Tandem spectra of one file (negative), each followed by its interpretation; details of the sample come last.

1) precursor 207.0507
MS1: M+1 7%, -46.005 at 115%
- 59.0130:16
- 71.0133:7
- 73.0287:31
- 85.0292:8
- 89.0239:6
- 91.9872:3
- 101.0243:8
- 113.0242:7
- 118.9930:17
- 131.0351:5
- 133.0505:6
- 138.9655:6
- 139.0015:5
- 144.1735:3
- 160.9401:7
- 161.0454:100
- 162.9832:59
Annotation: Fragments with one fitting formula: 161.0454 C6H9O5-, 133.0505 C5H9O4-, 131.0351 C5H7O4-, 113.0242 C5H5O3-, 101.0243 C4H5O3-, 89.0239 C3H5O3-, 85.0292 C4H5O2-, 71.0133 C3H3O2-. Formula: undetermined. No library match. Eluted at 4.0 min. Energy setting: 30.

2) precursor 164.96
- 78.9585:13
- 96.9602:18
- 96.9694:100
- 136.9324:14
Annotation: Likely inorganic or metal-containing ion. Eluted at 4.0 min. Energy setting: 30.

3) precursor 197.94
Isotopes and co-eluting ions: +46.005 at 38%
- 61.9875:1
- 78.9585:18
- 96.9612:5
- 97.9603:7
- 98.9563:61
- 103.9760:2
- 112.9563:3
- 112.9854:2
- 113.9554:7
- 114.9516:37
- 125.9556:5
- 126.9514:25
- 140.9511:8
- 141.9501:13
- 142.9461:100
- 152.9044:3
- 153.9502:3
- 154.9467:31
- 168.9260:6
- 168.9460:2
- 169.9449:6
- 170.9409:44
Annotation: Likely inorganic or metal-containing ion. Eluted at 4.0 min. Energy setting: 30.

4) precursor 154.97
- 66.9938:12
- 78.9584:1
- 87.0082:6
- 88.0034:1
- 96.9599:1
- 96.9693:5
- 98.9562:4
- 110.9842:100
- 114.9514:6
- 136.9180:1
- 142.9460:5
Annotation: Likely inorganic or metal-containing ion. Eluted at 4.0 min. Energy setting: 30.

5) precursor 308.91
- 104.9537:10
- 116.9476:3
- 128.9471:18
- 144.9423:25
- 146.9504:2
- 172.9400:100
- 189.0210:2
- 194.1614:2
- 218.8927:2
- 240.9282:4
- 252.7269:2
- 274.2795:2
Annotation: Likely inorganic or metal-containing ion. Eluted at 4.0 min. Energy setting: 30.

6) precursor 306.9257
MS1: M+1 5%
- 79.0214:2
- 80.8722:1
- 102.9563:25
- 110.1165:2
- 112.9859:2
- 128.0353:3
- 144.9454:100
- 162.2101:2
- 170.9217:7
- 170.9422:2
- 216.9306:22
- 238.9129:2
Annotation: Likely inorganic or metal-containing ion. Eluted at 4.0 min. Energy setting: 30.

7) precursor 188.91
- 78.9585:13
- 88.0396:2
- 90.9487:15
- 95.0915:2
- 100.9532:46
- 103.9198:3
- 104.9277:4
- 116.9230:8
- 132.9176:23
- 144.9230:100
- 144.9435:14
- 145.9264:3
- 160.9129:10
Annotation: Likely inorganic or metal-containing ion. Eluted at 4.0 min. Energy setting: 30.

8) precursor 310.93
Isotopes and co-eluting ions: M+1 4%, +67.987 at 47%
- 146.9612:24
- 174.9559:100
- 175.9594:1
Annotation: Likely inorganic or metal-containing ion. A better scan would help confirm this. Eluted at 4.0 min. Energy setting: 30.

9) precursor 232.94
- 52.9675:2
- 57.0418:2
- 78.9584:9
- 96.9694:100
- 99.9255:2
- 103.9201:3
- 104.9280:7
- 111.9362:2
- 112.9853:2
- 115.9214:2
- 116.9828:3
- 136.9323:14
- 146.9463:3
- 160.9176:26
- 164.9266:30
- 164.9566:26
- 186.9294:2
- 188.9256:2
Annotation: Likely inorganic or metal-containing ion. Eluted at 4.0 min. Energy setting: 30.

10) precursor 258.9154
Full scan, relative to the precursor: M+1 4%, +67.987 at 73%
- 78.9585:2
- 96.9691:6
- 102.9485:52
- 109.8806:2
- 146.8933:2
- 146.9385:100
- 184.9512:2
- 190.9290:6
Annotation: Likely inorganic or metal-containing ion. Eluted at 4.0 min. Energy setting: 30.

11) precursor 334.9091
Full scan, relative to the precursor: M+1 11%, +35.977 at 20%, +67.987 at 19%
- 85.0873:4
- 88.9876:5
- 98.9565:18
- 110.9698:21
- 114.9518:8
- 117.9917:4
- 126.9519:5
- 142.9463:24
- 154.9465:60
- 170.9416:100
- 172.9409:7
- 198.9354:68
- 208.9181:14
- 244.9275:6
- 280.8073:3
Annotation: Likely inorganic or metal-containing ion. Eluted at 4.0 min. Energy setting: 30.

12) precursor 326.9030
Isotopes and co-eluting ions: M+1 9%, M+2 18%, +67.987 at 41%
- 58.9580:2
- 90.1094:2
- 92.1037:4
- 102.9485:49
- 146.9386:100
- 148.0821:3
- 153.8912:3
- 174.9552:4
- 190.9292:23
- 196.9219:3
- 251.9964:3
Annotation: Likely inorganic or metal-containing ion. Eluted at 4.1 min. Energy setting: 30.

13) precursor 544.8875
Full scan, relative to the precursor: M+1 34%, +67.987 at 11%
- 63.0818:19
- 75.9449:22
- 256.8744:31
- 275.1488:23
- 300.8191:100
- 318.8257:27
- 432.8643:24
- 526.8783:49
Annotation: Likely inorganic or metal-containing ion. Eluted at 4.1 min. Energy setting: 30.

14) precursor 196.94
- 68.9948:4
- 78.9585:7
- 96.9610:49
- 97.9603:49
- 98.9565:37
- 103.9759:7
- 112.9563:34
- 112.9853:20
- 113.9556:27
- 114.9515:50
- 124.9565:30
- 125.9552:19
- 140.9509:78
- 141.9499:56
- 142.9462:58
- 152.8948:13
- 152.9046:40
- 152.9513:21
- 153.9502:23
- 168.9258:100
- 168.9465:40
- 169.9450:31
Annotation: Likely inorganic or metal-containing ion. The spectrum may be mixed. Eluted at 4.1 min. Energy setting: 30.

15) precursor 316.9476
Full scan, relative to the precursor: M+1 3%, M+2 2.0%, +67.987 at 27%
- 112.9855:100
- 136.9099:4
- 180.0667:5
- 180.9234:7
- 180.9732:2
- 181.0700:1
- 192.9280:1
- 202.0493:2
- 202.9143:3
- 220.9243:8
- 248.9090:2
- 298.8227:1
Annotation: Likely inorganic or metal-containing ion. Eluted at 4.1 min. Energy setting: 30.

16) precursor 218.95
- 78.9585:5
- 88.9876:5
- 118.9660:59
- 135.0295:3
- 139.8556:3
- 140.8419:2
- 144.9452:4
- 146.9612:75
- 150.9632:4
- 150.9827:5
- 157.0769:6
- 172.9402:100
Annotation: Likely inorganic or metal-containing ion. Eluted at 4.1 min. Energy setting: 30.

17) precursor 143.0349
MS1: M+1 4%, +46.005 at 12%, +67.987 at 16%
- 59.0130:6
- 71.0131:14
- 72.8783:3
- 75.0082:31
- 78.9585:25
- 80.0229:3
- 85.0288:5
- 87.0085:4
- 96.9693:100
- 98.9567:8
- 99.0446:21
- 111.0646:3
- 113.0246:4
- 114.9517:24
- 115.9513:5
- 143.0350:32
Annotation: Fragments with one fitting formula: 99.0446 C5H7O2-, 75.0082 C2H3O3-. Formula: undetermined. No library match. Eluted at 4.1 min. Energy setting: 30.

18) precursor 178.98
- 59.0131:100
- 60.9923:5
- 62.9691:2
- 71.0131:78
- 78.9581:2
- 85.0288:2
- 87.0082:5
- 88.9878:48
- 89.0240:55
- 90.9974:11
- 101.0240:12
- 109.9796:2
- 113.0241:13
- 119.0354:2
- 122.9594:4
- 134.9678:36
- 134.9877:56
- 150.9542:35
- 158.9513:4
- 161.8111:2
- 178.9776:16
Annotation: Formula: undetermined. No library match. The spectrum may be mixed. Eluted at 4.1 min. Energy setting: 30.

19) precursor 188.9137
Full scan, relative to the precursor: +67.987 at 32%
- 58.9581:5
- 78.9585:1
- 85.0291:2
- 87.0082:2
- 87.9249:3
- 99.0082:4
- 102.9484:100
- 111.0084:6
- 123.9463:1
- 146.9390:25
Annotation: Likely inorganic or metal-containing ion. Eluted at 4.1 min. Energy setting: 30.

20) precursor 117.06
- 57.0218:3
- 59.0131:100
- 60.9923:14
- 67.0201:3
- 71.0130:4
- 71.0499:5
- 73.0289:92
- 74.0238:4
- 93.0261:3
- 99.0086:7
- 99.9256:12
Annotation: Formula: undetermined. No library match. Eluted at 4.1 min. Energy setting: 30.

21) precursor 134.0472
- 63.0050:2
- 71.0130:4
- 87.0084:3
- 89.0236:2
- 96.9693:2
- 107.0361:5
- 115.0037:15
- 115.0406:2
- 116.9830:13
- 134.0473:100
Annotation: Fragments with one fitting formula: 107.0361 C4H3N4-, 87.0084 C3H3O3-. Formula: undetermined. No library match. Eluted at 4.1 min. Energy setting: 30.

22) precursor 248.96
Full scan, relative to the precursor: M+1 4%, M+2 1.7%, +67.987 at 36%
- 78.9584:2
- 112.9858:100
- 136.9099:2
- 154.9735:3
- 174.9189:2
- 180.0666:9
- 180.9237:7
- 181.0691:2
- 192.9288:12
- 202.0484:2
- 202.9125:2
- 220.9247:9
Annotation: Likely inorganic or metal-containing ion. Eluted at 4.2 min. Energy setting: 30.

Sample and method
Species: Zea mays
Mass spectrometer: Thermo Q Exactive Orbitrap
Method: negative mode
Time: 16 days after pollination
Treatment: control temperature (normal day / normal night)
Material: Maize kernel
Run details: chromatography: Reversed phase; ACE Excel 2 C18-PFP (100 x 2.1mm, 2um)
Study: 2014 Biotron Experiment Metabolites
